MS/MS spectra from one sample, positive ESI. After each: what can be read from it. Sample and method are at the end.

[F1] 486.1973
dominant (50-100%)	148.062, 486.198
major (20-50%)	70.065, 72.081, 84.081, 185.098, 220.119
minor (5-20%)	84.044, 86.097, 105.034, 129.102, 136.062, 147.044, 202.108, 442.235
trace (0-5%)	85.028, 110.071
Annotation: Fragments with one fitting formula: 148.062 C6H6N5+, 136.062 C5H6N5+, 129.102 C6H13N2O+, 86.097 C5H12N+, 84.081 C5H10N+, 84.044 C4H6NO+, 72.081 C4H10N+, 70.065 C4H8N+. Commonly read as 86.097 (leucine or isoleucine immonium), 84.081 (lysine or pipecolate immonium), 70.065 (proline immonium), though other structures fit. Retention 2.6 min.

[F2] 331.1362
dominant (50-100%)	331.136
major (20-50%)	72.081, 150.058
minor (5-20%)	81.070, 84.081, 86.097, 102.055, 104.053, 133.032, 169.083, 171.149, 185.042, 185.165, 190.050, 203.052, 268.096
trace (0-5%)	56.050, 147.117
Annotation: Neutral losses: C6H10O5 to 169.083. Fragments with one fitting formula: 147.117 C11H15+, 102.055 C4H8NO2+, 86.097 C5H12N+, 84.081 C5H10N+, 81.070 C6H9+, 72.081 C4H10N+, 56.050 C3H6N+. Commonly read as 86.097 (leucine or isoleucine immonium), 84.081 (lysine or pipecolate immonium), though other structures fit. Retention 2.6 min.

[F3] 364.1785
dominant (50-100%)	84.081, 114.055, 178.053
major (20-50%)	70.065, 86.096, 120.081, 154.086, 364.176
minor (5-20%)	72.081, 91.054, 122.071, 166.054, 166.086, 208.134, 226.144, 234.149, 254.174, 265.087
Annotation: Formula candidates: C16H30NO6S+, score 0.42. Fragments with one fitting formula: 154.086 C8H12NO2+, 122.071 C6H8N3+, 120.081 C8H10N+, 114.055 C5H8NO2+, 91.054 C7H7+, 86.096 C5H12N+, 84.081 C5H10N+, 72.081 C4H10N+, 70.065 C4H8N+. Commonly read as 120.081 (phenylalanine immonium), 91.054 (benzyl or tropylium), 86.096 (leucine or isoleucine immonium), though other structures fit. Retention 2.6 min.

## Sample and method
Source given for the study: C57BL/6N
Instrument: Q Exactive
Study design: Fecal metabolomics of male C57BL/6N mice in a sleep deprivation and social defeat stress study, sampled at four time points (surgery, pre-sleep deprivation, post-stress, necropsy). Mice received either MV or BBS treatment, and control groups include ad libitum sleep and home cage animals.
Material: control food
Method: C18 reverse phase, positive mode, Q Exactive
Latitude and longitude as deposited: 42.06 N, 87.67 W
Extract: methanol-water (1:1)
Time: surgery
Study: ONR Primary - Stool
Tags: sleep, GNPS, ONR, Stool, Metabolomics
MassIVE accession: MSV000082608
